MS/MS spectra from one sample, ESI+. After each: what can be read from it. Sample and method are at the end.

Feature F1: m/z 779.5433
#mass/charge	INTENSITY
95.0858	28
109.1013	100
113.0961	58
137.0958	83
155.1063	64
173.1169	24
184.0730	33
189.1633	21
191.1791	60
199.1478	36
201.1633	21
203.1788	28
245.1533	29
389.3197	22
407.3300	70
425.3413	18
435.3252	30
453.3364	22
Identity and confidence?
Tentatively the lipid PC 34:3 (C42H78NO8P, [M+Na]+). The selected precursor is its M+1 isotope peak. Elutes at 7.5 min.

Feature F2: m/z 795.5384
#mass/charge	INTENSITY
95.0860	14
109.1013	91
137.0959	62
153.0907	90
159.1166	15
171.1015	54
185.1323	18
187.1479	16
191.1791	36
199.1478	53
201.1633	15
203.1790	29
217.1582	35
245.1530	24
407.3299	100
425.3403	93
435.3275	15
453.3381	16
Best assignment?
Low-mass fragments fit 171.1015 C9H15O3+, 159.1166 C12H15+, 137.0959 C9H13O+, 109.1013 C8H13+, 95.0860 C7H11+. No confident formula. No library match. Elutes at 7.6 min.

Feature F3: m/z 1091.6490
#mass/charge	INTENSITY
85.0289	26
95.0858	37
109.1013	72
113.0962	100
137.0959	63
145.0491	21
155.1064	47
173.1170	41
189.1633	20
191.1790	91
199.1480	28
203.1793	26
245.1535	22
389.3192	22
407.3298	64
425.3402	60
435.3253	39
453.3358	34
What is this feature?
Low-mass fragments fit 137.0959 C9H13O+, 113.0962 C7H13O+, 109.1013 C8H13+, 95.0858 C7H11+, 85.0289 C4H5O2+. No confident formula. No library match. Elutes at 7.6 min.

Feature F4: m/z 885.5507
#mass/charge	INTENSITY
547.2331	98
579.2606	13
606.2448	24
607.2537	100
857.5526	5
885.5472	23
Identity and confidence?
[M+H]+ of C55H72N4O6; a weak lead is Pheophytin-b, C=Cc1c(C)c2cc3nc(c4c5[nH]c(cc6nc(cc1[nH]2)C(C=O)=C6CC)c(C)c5C(=O)C4C(=O)OC)C(CCC(=O)OCC=C(C)CCCC(C)CCCC(C)CCCC(C)C)C3C or something close to it. Elutes at 7.6 min.
Fragment ions: 547.2331 C33H31N4O4+; 579.2606 C34H35N4O5+; 606.2448 C35H34N4O6+•; 607.2537 C35H35N4O6+; 857.5526 C54H73N4O5+ (CO lost); 885.5472 C55H73N4O6+ (precursor)
Candidates for C55H72N4O6 [M+H]+, with the chance of each: 66% Pheophytin-b, C=Cc1c(C)c2cc3nc(c4c5[nH]c(cc6nc(cc1[nH]2)C(C=O)=C6CC)c(C)c5C(=O)C4C(=O)OC)C(CCC(=O)OCC=C(C)CCCC(C)CCCC(C)CCCC(C)C)C3C; 34% other

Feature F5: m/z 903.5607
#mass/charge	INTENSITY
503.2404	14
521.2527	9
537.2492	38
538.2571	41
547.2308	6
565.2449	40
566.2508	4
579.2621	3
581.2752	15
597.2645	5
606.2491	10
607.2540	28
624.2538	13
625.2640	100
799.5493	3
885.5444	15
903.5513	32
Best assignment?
[M+H]+ of C55H74N4O7; a weak lead is C=Cc1c(C)c2cc3nc(c4c5nc(cc6[nH]c(cc1[nH]2)c(C)c6CC)C(C)=C5C(=O)OC4(O)C(=O)OC)C(CCC(=O)OCC=C(C)CCCC(C)CCCC(C)CCCC(C)C)C3C or something close to it. Elutes at 7.6 min.
Fragment ions: 537.2492 C32H33N4O4+; 538.2571 C34H36NO5+; 565.2449 C33H33N4O5+; 581.2752 C34H37N4O5+; 606.2491 C37H36NO7+; 607.2540 C35H35N4O6+; 624.2538 C35H36N4O7+•; 625.2640 C35H37N4O7+; 903.5513 C55H75N4O7+ (precursor)
Candidates for C55H74N4O7 [M+H]+, with the chance of each: 63% C=Cc1c(C)c2cc3nc(c4c5nc(cc6[nH]c(cc1[nH]2)c(C)c6CC)C(C)=C5C(=O)OC4(O)C(=O)OC)C(CCC(=O)OCC=C(C)CCCC(C)CCCC(C)CCCC(C)C)C3C; 37% other

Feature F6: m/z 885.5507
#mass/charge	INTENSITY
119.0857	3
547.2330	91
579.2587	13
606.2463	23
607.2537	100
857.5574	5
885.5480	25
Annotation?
[M+H]+ of C55H72N4O6; a weak lead is Pheophytin-b, C=Cc1c(C)c2cc3nc(c4c5[nH]c(cc6nc(cc1[nH]2)C(C=O)=C6CC)c(C)c5C(=O)C4C(=O)OC)C(CCC(=O)OCC=C(C)CCCC(C)CCCC(C)CCCC(C)C)C3C or something close to it. Likely class: Tetrapyrroles and derivatives. Elutes at 7.6 min.
Fragment ions: 547.2330 C33H31N4O4+; 579.2587 C34H35N4O5+; 606.2463 C35H34N4O6+•; 607.2537 C35H35N4O6+; 857.5574 C54H73N4O5+ (CO lost); 885.5480 C55H73N4O6+ (precursor)
Candidates for C55H72N4O6 [M+H]+, with the chance of each: 67% Pheophytin-b, C=Cc1c(C)c2cc3nc(c4c5[nH]c(cc6nc(cc1[nH]2)C(C=O)=C6CC)c(C)c5C(=O)C4C(=O)OC)C(CCC(=O)OCC=C(C)CCCC(C)CCCC(C)CCCC(C)C)C3C; 33% other

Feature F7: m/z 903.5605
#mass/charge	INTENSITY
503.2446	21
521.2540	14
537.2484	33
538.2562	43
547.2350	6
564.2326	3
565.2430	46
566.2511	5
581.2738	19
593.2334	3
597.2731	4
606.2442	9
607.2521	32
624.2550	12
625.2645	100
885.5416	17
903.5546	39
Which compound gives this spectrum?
[M+H]+ of C55H74N4O7; a weak lead is C=Cc1c(C)c2cc3nc(c4c5nc(cc6[nH]c(cc1[nH]2)c(C)c6CC)C(C)=C5C(=O)OC4(O)C(=O)OC)C(CCC(=O)OCC=C(C)CCCC(C)CCCC(C)CCCC(C)C)C3C or something close to it. Elutes at 7.6 min.
Fragment ions: 537.2484 C32H33N4O4+; 547.2350 C33H31N4O4+; 565.2430 C33H33N4O5+; 566.2511 C35H36NO6+; 581.2738 C34H37N4O5+; 607.2521 C35H35N4O6+; 624.2550 C35H36N4O7+•; 625.2645 C35H37N4O7+; 903.5546 C55H75N4O7+ (precursor)
Candidates for C55H74N4O7 [M+H]+, with the chance of each: 62% C=Cc1c(C)c2cc3nc(c4c5nc(cc6[nH]c(cc1[nH]2)c(C)c6CC)C(C)=C5C(=O)OC4(O)C(=O)OC)C(CCC(=O)OCC=C(C)CCCC(C)CCCC(C)CCCC(C)C)C3C; 38% other

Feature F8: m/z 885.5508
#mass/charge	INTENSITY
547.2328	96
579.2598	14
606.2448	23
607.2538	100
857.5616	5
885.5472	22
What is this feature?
[M+H]+ of C55H72N4O6; a weak lead is Pheophytin-b, C=Cc1c(C)c2cc3nc(c4c5[nH]c(cc6nc(cc1[nH]2)C(C=O)=C6CC)c(C)c5C(=O)C4C(=O)OC)C(CCC(=O)OCC=C(C)CCCC(C)CCCC(C)CCCC(C)C)C3C or something close to it. Likely class: Tetrapyrroles and derivatives. Elutes at 7.6 min.
Fragment ions: 547.2328 C33H31N4O4+; 579.2598 C34H35N4O5+; 606.2448 C35H34N4O6+•; 607.2538 C35H35N4O6+; 885.5472 C55H73N4O6+ (precursor)
Candidates for C55H72N4O6 [M+H]+, with the chance of each: 67% Pheophytin-b, C=Cc1c(C)c2cc3nc(c4c5[nH]c(cc6nc(cc1[nH]2)C(C=O)=C6CC)c(C)c5C(=O)C4C(=O)OC)C(CCC(=O)OCC=C(C)CCCC(C)CCCC(C)CCCC(C)C)C3C; 33% other

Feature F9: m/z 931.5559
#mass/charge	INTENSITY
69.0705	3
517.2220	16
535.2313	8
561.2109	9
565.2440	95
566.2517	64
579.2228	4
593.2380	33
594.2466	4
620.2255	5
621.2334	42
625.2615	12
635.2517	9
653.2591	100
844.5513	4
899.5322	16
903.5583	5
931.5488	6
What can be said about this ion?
Ion formula probably C56H75N4O8+. Elutes at 7.6 min.
Fragment ions: 561.2109 C33H29N4O5+; 565.2440 C33H33N4O5+; 579.2228 C33H31N4O6+; 593.2380 C34H33N4O6+; 594.2466 C36H36NO7+; 620.2255 C37H34NO8+; 621.2334 C35H33N4O7+; 635.2517 C36H35N4O7+; 653.2591 C36H37N4O8+; 844.5513 C55H74NO6+ (CHN3O2 lost); 899.5322 C55H71N4O7+ (CH4O lost); 903.5583 C55H75N4O7+ (CO lost); 931.5488 C56H75N4O8+ (precursor)
Candidates for C56H74N4O8 [M+H]+, with the chance of each: 16% C=CC1=C(C)C2=NC1=CC1=NC(=C(CC)C1=CO)C=C1N=C3C(=C1C)C(=O)OC(OC)(C(=O)OC)C3=C1NC(=C2)C(C)C1CCC(=O)OCC=C(C)CCCC(C)CCCC(C)CCCC(C)C; 13% C=CC1=C(C)C2=NC1=CC1=NC(=C(CC)C1=CO)C=C1N=C(C(C(=O)OC)=C1C)C(C(=O)C(=O)OC)=C1NC(=C2)C(C)C1CCC(=O)OCC=C(C)CCCC(C)CCCC(C)CCCC(C)C; 71% other

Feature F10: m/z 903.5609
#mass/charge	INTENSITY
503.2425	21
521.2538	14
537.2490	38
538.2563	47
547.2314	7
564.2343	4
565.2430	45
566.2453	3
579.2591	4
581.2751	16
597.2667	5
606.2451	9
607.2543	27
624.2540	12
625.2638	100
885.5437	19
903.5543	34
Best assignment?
[M+H]+ of C55H74N4O7; a weak lead is C=Cc1c(C)c2cc3nc(c4c5nc(cc6[nH]c(cc1[nH]2)c(C)c6CC)C(C)=C5C(=O)OC4(O)C(=O)OC)C(CCC(=O)OCC=C(C)CCCC(C)CCCC(C)CCCC(C)C)C3C or something close to it. Elutes at 7.7 min.
Fragment ions: 537.2490 C32H33N4O4+; 547.2314 C33H31N4O4+; 565.2430 C33H33N4O5+; 579.2591 C34H35N4O5+; 581.2751 C34H37N4O5+; 606.2451 C37H36NO7+; 607.2543 C35H35N4O6+; 624.2540 C35H36N4O7+•; 625.2638 C35H37N4O7+; 903.5543 C55H75N4O7+ (precursor)
Candidates for C55H74N4O7 [M+H]+, with the chance of each: 62% C=Cc1c(C)c2cc3nc(c4c5nc(cc6[nH]c(cc1[nH]2)c(C)c6CC)C(C)=C5C(=O)OC4(O)C(=O)OC)C(CCC(=O)OCC=C(C)CCCC(C)CCCC(C)CCCC(C)C)C3C; 38% other

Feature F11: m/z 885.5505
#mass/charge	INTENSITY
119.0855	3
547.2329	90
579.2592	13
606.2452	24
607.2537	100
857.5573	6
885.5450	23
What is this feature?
[M+H]+ of C55H72N4O6; a weak lead is Pheophytin-b, C=Cc1c(C)c2cc3nc(c4c5[nH]c(cc6nc(cc1[nH]2)C(C=O)=C6CC)c(C)c5C(=O)C4C(=O)OC)C(CCC(=O)OCC=C(C)CCCC(C)CCCC(C)CCCC(C)C)C3C or something close to it. Elutes at 7.7 min.
Fragment ions: 547.2329 C33H31N4O4+; 579.2592 C34H35N4O5+; 606.2452 C35H34N4O6+•; 607.2537 C35H35N4O6+; 857.5573 C54H73N4O5+ (CO lost); 885.5450 C55H73N4O6+ (precursor)
Candidates for C55H72N4O6 [M+H]+, with the chance of each: 67% Pheophytin-b, C=Cc1c(C)c2cc3nc(c4c5[nH]c(cc6nc(cc1[nH]2)C(C=O)=C6CC)c(C)c5C(=O)C4C(=O)OC)C(CCC(=O)OCC=C(C)CCCC(C)CCCC(C)CCCC(C)C)C3C; 33% other

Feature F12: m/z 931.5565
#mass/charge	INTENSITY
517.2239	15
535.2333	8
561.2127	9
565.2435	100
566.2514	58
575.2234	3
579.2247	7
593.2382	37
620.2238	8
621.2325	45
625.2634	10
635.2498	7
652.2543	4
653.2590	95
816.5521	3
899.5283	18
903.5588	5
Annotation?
Ion formula probably C56H75N4O8+. Elutes at 7.7 min.
Fragment ions: 561.2127 C33H29N4O5+; 565.2435 C33H33N4O5+; 579.2247 C33H31N4O6+; 593.2382 C34H33N4O6+; 621.2325 C35H33N4O7+; 625.2634 C35H37N4O7+; 635.2498 C36H35N4O7+; 653.2590 C36H37N4O8+; 899.5283 C55H71N4O7+ (CH4O lost); 903.5588 C55H75N4O7+ (CO lost)
Candidates for C56H74N4O8 [M+H]+, with the chance of each: 16% C=CC1=C(C)C2=NC1=CC1=NC(=C(CC)C1=CO)C=C1N=C3C(=C1C)C(=O)OC(OC)(C(=O)OC)C3=C1NC(=C2)C(C)C1CCC(=O)OCC=C(C)CCCC(C)CCCC(C)CCCC(C)C; 13% C=CC1=C(C)C2=NC1=CC1=NC(=C(CC)C1=CO)C=C1N=C(C(C(=O)OC)=C1C)C(C(=O)C(=O)OC)=C1NC(=C2)C(C)C1CCC(=O)OCC=C(C)CCCC(C)CCCC(C)CCCC(C)C; 71% other

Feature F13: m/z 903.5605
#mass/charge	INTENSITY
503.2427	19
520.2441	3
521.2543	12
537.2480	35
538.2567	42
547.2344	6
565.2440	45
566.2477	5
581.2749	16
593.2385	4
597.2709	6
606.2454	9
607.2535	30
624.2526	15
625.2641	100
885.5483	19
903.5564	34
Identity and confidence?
[M+H]+ of C55H74N4O7; a weak lead is C=Cc1c(C)c2cc3nc(c4c5nc(cc6[nH]c(cc1[nH]2)c(C)c6CC)C(C)=C5C(=O)OC4(O)C(=O)OC)C(CCC(=O)OCC=C(C)CCCC(C)CCCC(C)CCCC(C)C)C3C or something close to it. Elutes at 7.7 min.
Fragment ions: 537.2480 C32H33N4O4+; 547.2344 C33H31N4O4+; 565.2440 C33H33N4O5+; 581.2749 C34H37N4O5+; 593.2385 C34H33N4O6+; 597.2709 C34H37N4O6+; 606.2454 C37H36NO7+; 607.2535 C35H35N4O6+; 625.2641 C35H37N4O7+; 885.5483 C55H73N4O6+ (H2O lost); 903.5564 C55H75N4O7+ (precursor)
Candidates for C55H74N4O7 [M+H]+, with the chance of each: 63% C=Cc1c(C)c2cc3nc(c4c5nc(cc6[nH]c(cc1[nH]2)c(C)c6CC)C(C)=C5C(=O)OC4(O)C(=O)OC)C(CCC(=O)OCC=C(C)CCCC(C)CCCC(C)CCCC(C)C)C3C; 37% other

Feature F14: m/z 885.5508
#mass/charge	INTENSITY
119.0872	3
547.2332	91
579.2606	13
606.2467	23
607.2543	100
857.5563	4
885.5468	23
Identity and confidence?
[M+H]+ of C55H72N4O6; a weak lead is Pheophytin-b, C=Cc1c(C)c2cc3nc(c4c5[nH]c(cc6nc(cc1[nH]2)C(C=O)=C6CC)c(C)c5C(=O)C4C(=O)OC)C(CCC(=O)OCC=C(C)CCCC(C)CCCC(C)CCCC(C)C)C3C or something close to it. Likely class: Tetrapyrroles and derivatives. Elutes at 7.7 min.
Fragment ions: 547.2332 C33H31N4O4+; 579.2606 C34H35N4O5+; 606.2467 C35H34N4O6+•; 607.2543 C35H35N4O6+; 857.5563 C54H73N4O5+ (CO lost); 885.5468 C55H73N4O6+ (precursor)
Candidates for C55H72N4O6 [M+H]+, with the chance of each: 67% Pheophytin-b, C=Cc1c(C)c2cc3nc(c4c5[nH]c(cc6nc(cc1[nH]2)C(C=O)=C6CC)c(C)c5C(=O)C4C(=O)OC)C(CCC(=O)OCC=C(C)CCCC(C)CCCC(C)CCCC(C)C)C3C; 33% other

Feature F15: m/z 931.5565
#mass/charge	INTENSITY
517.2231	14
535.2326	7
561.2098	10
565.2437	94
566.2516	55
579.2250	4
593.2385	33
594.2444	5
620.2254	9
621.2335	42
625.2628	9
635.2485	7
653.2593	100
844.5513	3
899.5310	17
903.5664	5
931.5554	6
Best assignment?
Ion formula probably C56H75N4O8+. Elutes at 7.7 min.
Fragment ions: 565.2437 C33H33N4O5+; 579.2250 C33H31N4O6+; 593.2385 C34H33N4O6+; 620.2254 C37H34NO8+; 621.2335 C35H33N4O7+; 625.2628 C35H37N4O7+; 635.2485 C36H35N4O7+; 653.2593 C36H37N4O8+; 899.5310 C55H71N4O7+ (CH4O lost); 903.5664 C55H75N4O7+ (CO lost); 931.5554 C56H75N4O8+ (precursor)
Candidates for C56H74N4O8 [M+H]+, with the chance of each: 16% C=CC1=C(C)C2=NC1=CC1=NC(=C(CC)C1=CO)C=C1N=C3C(=C1C)C(=O)OC(OC)(C(=O)OC)C3=C1NC(=C2)C(C)C1CCC(=O)OCC=C(C)CCCC(C)CCCC(C)CCCC(C)C; 13% C=CC1=C(C)C2=NC1=CC1=NC(=C(CC)C1=CO)C=C1N=C(C(C(=O)OC)=C1C)C(C(=O)C(=O)OC)=C1NC(=C2)C(C)C1CCC(=O)OCC=C(C)CCCC(C)CCCC(C)CCCC(C)C; 71% other

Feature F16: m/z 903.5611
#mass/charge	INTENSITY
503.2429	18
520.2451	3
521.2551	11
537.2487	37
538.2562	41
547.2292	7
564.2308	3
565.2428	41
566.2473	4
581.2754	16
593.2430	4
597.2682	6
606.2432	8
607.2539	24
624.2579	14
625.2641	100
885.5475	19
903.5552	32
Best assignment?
[M+H]+ of C55H74N4O7; a weak lead is C=Cc1c(C)c2cc3nc(c4c5nc(cc6[nH]c(cc1[nH]2)c(C)c6CC)C(C)=C5C(=O)OC4(O)C(=O)OC)C(CCC(=O)OCC=C(C)CCCC(C)CCCC(C)CCCC(C)C)C3C or something close to it. Elutes at 7.7 min.
Fragment ions: 537.2487 C32H33N4O4+; 565.2428 C33H33N4O5+; 581.2754 C34H37N4O5+; 597.2682 C34H37N4O6+; 607.2539 C35H35N4O6+; 624.2579 C35H36N4O7+•; 625.2641 C35H37N4O7+; 885.5475 C55H73N4O6+ (H2O lost); 903.5552 C55H75N4O7+ (precursor)
Candidates for C55H74N4O7 [M+H]+, with the chance of each: 63% C=Cc1c(C)c2cc3nc(c4c5nc(cc6[nH]c(cc1[nH]2)c(C)c6CC)C(C)=C5C(=O)OC4(O)C(=O)OC)C(CCC(=O)OCC=C(C)CCCC(C)CCCC(C)CCCC(C)C)C3C; 37% other

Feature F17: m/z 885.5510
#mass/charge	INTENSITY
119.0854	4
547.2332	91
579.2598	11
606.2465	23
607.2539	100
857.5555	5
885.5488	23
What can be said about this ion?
[M+H]+ of C55H72N4O6; a weak lead is Pheophytin-b, C=Cc1c(C)c2cc3nc(c4c5[nH]c(cc6nc(cc1[nH]2)C(C=O)=C6CC)c(C)c5C(=O)C4C(=O)OC)C(CCC(=O)OCC=C(C)CCCC(C)CCCC(C)CCCC(C)C)C3C or something close to it. Likely class: Tetrapyrroles and derivatives. Elutes at 7.7 min.
Fragment ions: 119.0854 C9H11+; 547.2332 C33H31N4O4+; 579.2598 C34H35N4O5+; 606.2465 C35H34N4O6+•; 607.2539 C35H35N4O6+; 857.5555 C54H73N4O5+ (CO lost); 885.5488 C55H73N4O6+ (precursor)
Candidates for C55H72N4O6 [M+H]+, with the chance of each: 67% Pheophytin-b, C=Cc1c(C)c2cc3nc(c4c5[nH]c(cc6nc(cc1[nH]2)C(C=O)=C6CC)c(C)c5C(=O)C4C(=O)OC)C(CCC(=O)OCC=C(C)CCCC(C)CCCC(C)CCCC(C)C)C3C; 33% other

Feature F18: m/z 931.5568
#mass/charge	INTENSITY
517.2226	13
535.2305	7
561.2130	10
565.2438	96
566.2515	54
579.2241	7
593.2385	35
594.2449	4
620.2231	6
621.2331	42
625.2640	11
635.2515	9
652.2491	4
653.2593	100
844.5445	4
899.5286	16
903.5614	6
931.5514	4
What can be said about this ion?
Ion formula probably C56H75N4O8+. Elutes at 7.7 min.
Fragment ions: 535.2305 C31H35O8+; 561.2130 C33H29N4O5+; 565.2438 C33H33N4O5+; 579.2241 C33H31N4O6+; 593.2385 C34H33N4O6+; 594.2449 C36H36NO7+; 621.2331 C35H33N4O7+; 625.2640 C35H37N4O7+; 635.2515 C36H35N4O7+; 653.2593 C36H37N4O8+; 899.5286 C55H71N4O7+ (CH4O lost); 903.5614 C55H75N4O7+ (CO lost); 931.5514 C56H75N4O8+ (precursor)
Candidates for C56H74N4O8 [M+H]+, with the chance of each: 16% C=CC1=C(C)C2=NC1=CC1=NC(=C(CC)C1=CO)C=C1N=C3C(=C1C)C(=O)OC(OC)(C(=O)OC)C3=C1NC(=C2)C(C)C1CCC(=O)OCC=C(C)CCCC(C)CCCC(C)CCCC(C)C; 13% C=CC1=C(C)C2=NC1=CC1=NC(=C(CC)C1=CO)C=C1N=C(C(C(=O)OC)=C1C)C(C(=O)C(=O)OC)=C1NC(=C2)C(C)C1CCC(=O)OCC=C(C)CCCC(C)CCCC(C)CCCC(C)C; 71% other

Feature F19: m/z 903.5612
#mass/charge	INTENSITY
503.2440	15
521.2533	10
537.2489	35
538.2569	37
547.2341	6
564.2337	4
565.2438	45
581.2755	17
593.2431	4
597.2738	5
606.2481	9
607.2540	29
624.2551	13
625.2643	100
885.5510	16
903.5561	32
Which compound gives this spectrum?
[M+H]+ of C55H74N4O7; a weak lead is C=Cc1c(C)c2cc3nc(c4c5nc(cc6[nH]c(cc1[nH]2)c(C)c6CC)C(C)=C5C(=O)OC4(O)C(=O)OC)C(CCC(=O)OCC=C(C)CCCC(C)CCCC(C)CCCC(C)C)C3C or something close to it. Elutes at 7.7 min.
Fragment ions: 537.2489 C32H33N4O4+; 547.2341 C33H31N4O4+; 565.2438 C33H33N4O5+; 581.2755 C34H37N4O5+; 606.2481 C37H36NO7+; 607.2540 C35H35N4O6+; 624.2551 C35H36N4O7+•; 625.2643 C35H37N4O7+; 885.5510 C55H73N4O6+ (H2O lost); 903.5561 C55H75N4O7+ (precursor)
Candidates for C55H74N4O7 [M+H]+, with the chance of each: 63% C=Cc1c(C)c2cc3nc(c4c5nc(cc6[nH]c(cc1[nH]2)c(C)c6CC)C(C)=C5C(=O)OC4(O)C(=O)OC)C(CCC(=O)OCC=C(C)CCCC(C)CCCC(C)CCCC(C)C)C3C; 37% other

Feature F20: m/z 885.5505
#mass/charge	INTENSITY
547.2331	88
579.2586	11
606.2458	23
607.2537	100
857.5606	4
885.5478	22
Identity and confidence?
[M+H]+ of C55H72N4O6; a weak lead is Pheophytin-b, C=Cc1c(C)c2cc3nc(c4c5[nH]c(cc6nc(cc1[nH]2)C(C=O)=C6CC)c(C)c5C(=O)C4C(=O)OC)C(CCC(=O)OCC=C(C)CCCC(C)CCCC(C)CCCC(C)C)C3C or something close to it. Likely class: Tetrapyrroles and derivatives. Elutes at 7.7 min.
Fragment ions: 547.2331 C33H31N4O4+; 579.2586 C34H35N4O5+; 606.2458 C35H34N4O6+•; 607.2537 C35H35N4O6+; 857.5606 C54H73N4O5+ (CO lost); 885.5478 C55H73N4O6+ (precursor)
Candidates for C55H72N4O6 [M+H]+, with the chance of each: 67% Pheophytin-b, C=Cc1c(C)c2cc3nc(c4c5[nH]c(cc6nc(cc1[nH]2)C(C=O)=C6CC)c(C)c5C(=O)C4C(=O)OC)C(CCC(=O)OCC=C(C)CCCC(C)CCCC(C)CCCC(C)C)C3C; 33% other

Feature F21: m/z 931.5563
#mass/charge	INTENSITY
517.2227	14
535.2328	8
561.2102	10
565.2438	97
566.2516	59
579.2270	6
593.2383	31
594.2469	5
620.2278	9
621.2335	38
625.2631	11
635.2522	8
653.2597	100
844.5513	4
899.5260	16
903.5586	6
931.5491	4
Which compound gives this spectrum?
Ion formula probably C56H75N4O8+. Elutes at 7.7 min.
Fragment ions: 565.2438 C33H33N4O5+; 593.2383 C34H33N4O6+; 594.2469 C36H36NO7+; 620.2278 C37H34NO8+; 621.2335 C35H33N4O7+; 625.2631 C35H37N4O7+; 635.2522 C36H35N4O7+; 653.2597 C36H37N4O8+; 899.5260 C55H71N4O7+ (CH4O lost); 903.5586 C55H75N4O7+ (CO lost); 931.5491 C56H75N4O8+ (precursor)
Candidates for C56H74N4O8 [M+H]+, with the chance of each: 16% C=CC1=C(C)C2=NC1=CC1=NC(=C(CC)C1=CO)C=C1N=C3C(=C1C)C(=O)OC(OC)(C(=O)OC)C3=C1NC(=C2)C(C)C1CCC(=O)OCC=C(C)CCCC(C)CCCC(C)CCCC(C)C; 13% C=CC1=C(C)C2=NC1=CC1=NC(=C(CC)C1=CO)C=C1N=C(C(C(=O)OC)=C1C)C(C(=O)C(=O)OC)=C1NC(=C2)C(C)C1CCC(=O)OCC=C(C)CCCC(C)CCCC(C)CCCC(C)C; 71% other

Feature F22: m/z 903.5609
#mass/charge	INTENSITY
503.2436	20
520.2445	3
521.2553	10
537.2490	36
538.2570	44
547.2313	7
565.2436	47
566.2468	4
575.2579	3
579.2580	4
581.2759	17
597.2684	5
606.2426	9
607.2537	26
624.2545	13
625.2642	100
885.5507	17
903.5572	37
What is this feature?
[M+H]+ of C55H74N4O7; a weak lead is C=Cc1c(C)c2cc3nc(c4c5nc(cc6[nH]c(cc1[nH]2)c(C)c6CC)C(C)=C5C(=O)OC4(O)C(=O)OC)C(CCC(=O)OCC=C(C)CCCC(C)CCCC(C)CCCC(C)C)C3C or something close to it. Elutes at 7.7 min.
Fragment ions: 537.2490 C32H33N4O4+; 538.2570 C34H36NO5+; 547.2313 C33H31N4O4+; 565.2436 C33H33N4O5+; 581.2759 C34H37N4O5+; 597.2684 C34H37N4O6+; 607.2537 C35H35N4O6+; 624.2545 C35H36N4O7+•; 625.2642 C35H37N4O7+; 885.5507 C55H73N4O6+ (H2O lost); 903.5572 C55H75N4O7+ (precursor)
Candidates for C55H74N4O7 [M+H]+, with the chance of each: 63% C=Cc1c(C)c2cc3nc(c4c5nc(cc6[nH]c(cc1[nH]2)c(C)c6CC)C(C)=C5C(=O)OC4(O)C(=O)OC)C(CCC(=O)OCC=C(C)CCCC(C)CCCC(C)CCCC(C)C)C3C; 37% other

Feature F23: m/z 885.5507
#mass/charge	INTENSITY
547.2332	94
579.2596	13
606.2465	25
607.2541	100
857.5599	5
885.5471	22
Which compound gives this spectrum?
[M+H]+ of C55H72N4O6; a weak lead is Pheophytin-b, C=Cc1c(C)c2cc3nc(c4c5[nH]c(cc6nc(cc1[nH]2)C(C=O)=C6CC)c(C)c5C(=O)C4C(=O)OC)C(CCC(=O)OCC=C(C)CCCC(C)CCCC(C)CCCC(C)C)C3C or something close to it. Likely class: Tetrapyrroles and derivatives. Elutes at 7.8 min.
Fragment ions: 547.2332 C33H31N4O4+; 579.2596 C34H35N4O5+; 606.2465 C35H34N4O6+•; 607.2541 C35H35N4O6+; 857.5599 C54H73N4O5+ (CO lost); 885.5471 C55H73N4O6+ (precursor)
Candidates for C55H72N4O6 [M+H]+, with the chance of each: 67% Pheophytin-b, C=Cc1c(C)c2cc3nc(c4c5[nH]c(cc6nc(cc1[nH]2)C(C=O)=C6CC)c(C)c5C(=O)C4C(=O)OC)C(CCC(=O)OCC=C(C)CCCC(C)CCCC(C)CCCC(C)C)C3C; 33% other

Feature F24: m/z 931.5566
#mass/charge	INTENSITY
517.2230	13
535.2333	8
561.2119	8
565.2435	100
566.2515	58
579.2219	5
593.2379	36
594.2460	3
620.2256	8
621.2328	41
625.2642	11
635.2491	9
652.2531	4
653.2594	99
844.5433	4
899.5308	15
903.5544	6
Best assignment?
Ion formula probably C56H75N4O8+. Elutes at 7.8 min.
Fragment ions: 561.2119 C33H29N4O5+; 565.2435 C33H33N4O5+; 579.2219 C33H31N4O6+; 593.2379 C34H33N4O6+; 620.2256 C37H34NO8+; 621.2328 C35H33N4O7+; 625.2642 C35H37N4O7+; 635.2491 C36H35N4O7+; 653.2594 C36H37N4O8+; 899.5308 C55H71N4O7+ (CH4O lost)
Candidates for C56H74N4O8 [M+H]+, with the chance of each: 16% C=CC1=C(C)C2=NC1=CC1=NC(=C(CC)C1=CO)C=C1N=C3C(=C1C)C(=O)OC(OC)(C(=O)OC)C3=C1NC(=C2)C(C)C1CCC(=O)OCC=C(C)CCCC(C)CCCC(C)CCCC(C)C; 13% C=CC1=C(C)C2=NC1=CC1=NC(=C(CC)C1=CO)C=C1N=C(C(C(=O)OC)=C1C)C(C(=O)C(=O)OC)=C1NC(=C2)C(C)C1CCC(=O)OCC=C(C)CCCC(C)CCCC(C)CCCC(C)C; 71% other

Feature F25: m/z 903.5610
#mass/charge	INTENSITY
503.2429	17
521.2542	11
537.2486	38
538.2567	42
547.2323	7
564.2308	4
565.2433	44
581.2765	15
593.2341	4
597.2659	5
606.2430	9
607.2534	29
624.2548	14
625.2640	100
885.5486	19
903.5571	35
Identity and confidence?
[M+H]+ of C55H74N4O7; a weak lead is C=Cc1c(C)c2cc3nc(c4c5nc(cc6[nH]c(cc1[nH]2)c(C)c6CC)C(C)=C5C(=O)OC4(O)C(=O)OC)C(CCC(=O)OCC=C(C)CCCC(C)CCCC(C)CCCC(C)C)C3C or something close to it. Likely class: Tetrapyrroles and derivatives. Elutes at 7.8 min.
Fragment ions: 537.2486 C32H33N4O4+; 547.2323 C33H31N4O4+; 565.2433 C33H33N4O5+; 581.2765 C34H37N4O5+; 607.2534 C35H35N4O6+; 624.2548 C35H36N4O7+•; 625.2640 C35H37N4O7+; 885.5486 C55H73N4O6+ (H2O lost); 903.5571 C55H75N4O7+ (precursor)
Candidates for C55H74N4O7 [M+H]+, with the chance of each: 63% C=Cc1c(C)c2cc3nc(c4c5nc(cc6[nH]c(cc1[nH]2)c(C)c6CC)C(C)=C5C(=O)OC4(O)C(=O)OC)C(CCC(=O)OCC=C(C)CCCC(C)CCCC(C)CCCC(C)C)C3C; 37% other

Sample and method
Organism: Acer saccharum
Instrument: Orbitrap Fusion
Run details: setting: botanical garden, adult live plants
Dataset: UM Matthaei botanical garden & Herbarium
Keywords: Plant peptides
